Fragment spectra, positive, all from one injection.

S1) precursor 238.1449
178.1241 (999, C11H16NO+ loss of C2H4O2), 136.1134 (242, C9H14N+), 148.0769 (191, C9H10NO+ loss of C4H10O2), 238.1462 (129, C13H20NO3+ precursor), 179.1272 (76), 150.1273 (58), 109.0654 (55, C7H9O+), 119.0862 (54, C9H11+), 137.0968 (48, C9H13O+), 149.0829 (44)
What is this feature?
Ion C13H20NO3+, likely [M+H]+ of C13H19NO3; structure open. Retention time: 330 s.

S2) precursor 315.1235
149.0604 (999, C9H9O2+), 105.0349 (391, C7H5O+), 150.0636 (109), 149.0132 (91), 131.0039 (69), 141.1287 (54)
Which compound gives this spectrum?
[M+H]+ of C18H18O5; best candidate, uncertain: Diethylene glycol dibenzoate, O=C(OCCOCCOC(=O)c1ccccc1)c1ccccc1. Retention time: 336 s.
Ranked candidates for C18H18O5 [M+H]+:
- 0.69 Diethylene glycol dibenzoate, O=C(OCCOCCOC(=O)c1ccccc1)c1ccccc1
- 0.31 other

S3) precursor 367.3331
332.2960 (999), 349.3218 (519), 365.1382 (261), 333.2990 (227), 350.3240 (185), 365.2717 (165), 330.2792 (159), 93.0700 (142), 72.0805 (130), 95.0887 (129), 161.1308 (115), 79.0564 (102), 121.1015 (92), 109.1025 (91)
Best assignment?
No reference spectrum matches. Tentative formulas, best first: C22H43N2O2+ (42% of fragment height). The first would be C22H42N2O2 as [M+H]+. Under C22H43N2O2+: fragments: 349.3218 C22H41N2O+, 332.2960 C22H38NO+, 121.1015 C9H13+, 109.1025 C8H13+, 93.0700 C7H9+, 72.0805 C4H10N+. Losses from the precursor: H2O to 349.3218, H2O + NH3 to 332.2960. Retention time: 338 s.

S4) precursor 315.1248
149.0611 (999, C9H9O2+), 105.0335 (328, C7H5O+), 150.0635 (129), 149.0137 (67), 131.0032 (59)
What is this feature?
[M+H]+ of C18H18O5; best candidate, uncertain: Diethylene glycol dibenzoate, O=C(OCCOCCOC(=O)c1ccccc1)c1ccccc1. Retention time: 341 s.
Ranked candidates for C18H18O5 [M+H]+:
- 0.69 Diethylene glycol dibenzoate, O=C(OCCOCCOC(=O)c1ccccc1)c1ccccc1
- 0.31 other

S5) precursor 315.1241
149.0611 (999, C9H9O2+), 105.0346 (329, C7H5O+), 150.0645 (105), 149.0146 (83), 131.0007 (62), 167.0235 (47)
Annotation?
[M+H]+ of C18H18O5; best candidate, uncertain: Diethylene glycol dibenzoate, O=C(OCCOCCOC(=O)c1ccccc1)c1ccccc1. Retention time: 343 s.
Ranked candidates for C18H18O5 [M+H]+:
- 0.69 Diethylene glycol dibenzoate, O=C(OCCOCCOC(=O)c1ccccc1)c1ccccc1
- 0.31 other

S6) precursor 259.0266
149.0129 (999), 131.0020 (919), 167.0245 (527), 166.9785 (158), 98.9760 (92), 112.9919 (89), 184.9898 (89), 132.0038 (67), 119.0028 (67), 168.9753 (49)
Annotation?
Reads as metal adduct ion. Retention time: 375 s.

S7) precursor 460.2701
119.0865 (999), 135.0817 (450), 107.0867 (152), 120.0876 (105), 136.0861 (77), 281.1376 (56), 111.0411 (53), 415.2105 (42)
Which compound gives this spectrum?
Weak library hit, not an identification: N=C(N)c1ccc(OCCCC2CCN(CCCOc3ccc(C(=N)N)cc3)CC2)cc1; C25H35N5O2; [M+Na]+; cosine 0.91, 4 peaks. Tentative formulas, best first: C24H39NNaO6+ (83% of fragment height). By mass alone: 135.0817 C9H11O+, 119.0865 C9H11+, 107.0867 C8H11+. Retention time: 379 s.

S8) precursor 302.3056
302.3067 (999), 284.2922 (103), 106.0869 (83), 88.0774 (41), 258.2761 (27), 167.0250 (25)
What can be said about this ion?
Ion C18H40NO2+, likely [M+H]+ of C18H39NO2; structure open. Retention time: 386 s.

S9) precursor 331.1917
149.0604 (999, C9H9O2+), 105.0335 (240, C7H5O+), 150.0647 (159), 257.1145 (69), 313.1802 (65, C18H26NaO3+ loss of H2O), 331.1935 (54, C18H28NaO4+ precursor), 217.1152 (47), 229.0866 (44), 149.0123 (44)
Annotation?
Best ion formula, uncertain: C18H28NaO4+. Retention time: 407 s.
Ranked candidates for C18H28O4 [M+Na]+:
- 0.34 2-(2-heptoxyethoxy)ethyl benzoate, CCCCCCCOCCOCCOC(=O)c1ccccc1
- 0.66 other

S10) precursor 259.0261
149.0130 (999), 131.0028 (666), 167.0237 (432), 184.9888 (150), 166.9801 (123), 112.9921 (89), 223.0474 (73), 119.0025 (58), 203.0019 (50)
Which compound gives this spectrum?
Reads as metal adduct ion. Retention time: 414 s.

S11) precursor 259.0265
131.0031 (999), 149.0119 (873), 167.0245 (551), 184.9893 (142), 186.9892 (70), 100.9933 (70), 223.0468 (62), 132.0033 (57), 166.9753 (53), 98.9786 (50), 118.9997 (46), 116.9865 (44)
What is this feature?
Reads as metal adduct ion. Retention time: 448 s.

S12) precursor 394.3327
124.0403 (999, C6H6NO2+), 394.3330 (955, C24H44NO3+ precursor), 142.0508 (619, C6H8NO3+), 376.3223 (140, C24H42NO2+ loss of H2O), 125.0422 (61), 121.0537 (58)
What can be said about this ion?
Best ion formula, uncertain: C24H44NO3+. Retention time: 552 s.

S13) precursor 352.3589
352.3581 (999, C23H46NO+ precursor), 100.0771 (163, C5H10NO+), 83.0744 (85), 310.3479 (60, C21H44N+ loss of C2H2O), 83.0479 (26)
Best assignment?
Best ion formula, uncertain: C23H46NO+. Retention time: 591 s.

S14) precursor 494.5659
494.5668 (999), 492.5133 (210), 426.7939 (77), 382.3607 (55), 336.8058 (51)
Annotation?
Reads as inorganic or metal-containing ion. Retention time: 620 s.

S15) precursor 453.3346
187.0371 (999, C9H8NaO3+), 453.3362 (125, C28H46NaO3+ precursor), 188.0403 (70)
Which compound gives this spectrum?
Best ion formula, uncertain: C28H46NaO3+. Retention time: 636 s.
Ranked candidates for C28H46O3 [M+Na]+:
- 0.11 Cc1c(O)cc2c(c1C=O)OC(C)(CCCC(C)CCCC(C)CCCC(C)C)CC2
- 0.10 Cc1cc(O)c(C=O)c2c1OC(C)(CCCC(C)CCCC(C)CCCC(C)C)CC2
- 0.06 CC(=O)c1c(O)ccc2c1OC(C)(CCCC(C)CCCC(C)CCCC(C)C)CC2
- 0.04 CC(=O)c1cc2c(cc1O)OC(C)(CCCC(C)CCCC(C)CCCC(C)C)CC2
- 0.69 other

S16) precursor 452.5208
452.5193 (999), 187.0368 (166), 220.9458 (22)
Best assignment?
Best ion formula, uncertain: C31H66N+. This scan alone may not settle the call. Retention time: 702 s.

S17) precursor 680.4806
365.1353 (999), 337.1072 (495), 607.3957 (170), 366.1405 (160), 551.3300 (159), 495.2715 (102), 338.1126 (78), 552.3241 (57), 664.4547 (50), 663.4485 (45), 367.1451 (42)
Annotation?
Best ion formula, uncertain: C42H67NO4P+. Retention time: 710 s.

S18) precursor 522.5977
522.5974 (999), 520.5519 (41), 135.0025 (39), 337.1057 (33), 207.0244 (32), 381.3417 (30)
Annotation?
Best ion formula, uncertain: C36H76N+. Retention time: 715 s.

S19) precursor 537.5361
282.2803 (999, C18H36NO+), 283.2844 (216), 299.3061 (214, C18H39N2O+), 281.2965 (166, C18H37N2+), 300.3063 (46)
What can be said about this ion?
Tentatively N-[2-(hexadecanoylamino)ethyl]hexadecanamide, CCCCCCCCCCCCCCCC(=O)NCCNC(=O)CCCCCCCCCCCCCCC or a related isomer (C34H68N2O2, [M+H]+). Likely class: Fatty Acyls. Retention time: 717 s.
Ranked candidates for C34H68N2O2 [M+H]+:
- 0.68 N-[2-(hexadecanoylamino)ethyl]hexadecanamide, CCCCCCCCCCCCCCCC(=O)NCCNC(=O)CCCCCCCCCCCCCCC
- 0.32 other

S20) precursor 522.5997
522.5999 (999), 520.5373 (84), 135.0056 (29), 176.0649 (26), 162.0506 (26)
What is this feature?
Ion formula C36H76N+; adduct and structure open. Retention time: 728 s.

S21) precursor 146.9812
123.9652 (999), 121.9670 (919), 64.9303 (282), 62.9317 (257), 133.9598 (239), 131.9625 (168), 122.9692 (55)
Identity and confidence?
Reads as inorganic or metal-containing ion. Retention time: 785 s.

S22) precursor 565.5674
282.2799 (999, C18H36NO+), 310.3120 (957, C20H40NO+), 299.3060 (254, C18H39N2O+), 311.3162 (227), 283.2845 (211), 327.3399 (186, C20H43N2O+), 281.2951 (161), 309.3261 (157), 365.1090 (146), 565.5657 (97, C36H73N2O2+ precursor), 300.3098 (95), 328.3432 (72), 158.9664 (60)
Annotation?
Tentatively N-[2-(hexadecanoylamino)ethyl]octadecanamide, CCCCCCCCCCCCCCCCCC(=O)NCCNC(=O)CCCCCCCCCCCCCCC or a related isomer (C36H72N2O2, [M+H]+). This scan alone may not settle the call. Retention time: 786 s.
Ranked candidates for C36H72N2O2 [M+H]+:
- 0.50 N-[2-(hexadecanoylamino)ethyl]octadecanamide, CCCCCCCCCCCCCCCCCC(=O)NCCNC(=O)CCCCCCCCCCCCCCC
- 0.50 other

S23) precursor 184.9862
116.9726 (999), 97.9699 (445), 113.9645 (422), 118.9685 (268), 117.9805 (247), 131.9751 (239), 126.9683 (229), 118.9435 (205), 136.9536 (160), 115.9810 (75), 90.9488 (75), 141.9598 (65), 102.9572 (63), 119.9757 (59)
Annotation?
Reads as inorganic or metal-containing ion. This scan alone may not settle the call. Retention time: 796 s.

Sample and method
Source given for the study: food fermentation metagenome
Instrument: maXis
Preparation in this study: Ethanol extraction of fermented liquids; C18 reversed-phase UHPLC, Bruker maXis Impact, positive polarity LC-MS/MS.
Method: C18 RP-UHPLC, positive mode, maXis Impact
Extract: ethanol
Study: GFOP - Food - Plate3 fermentedLQ
Accession: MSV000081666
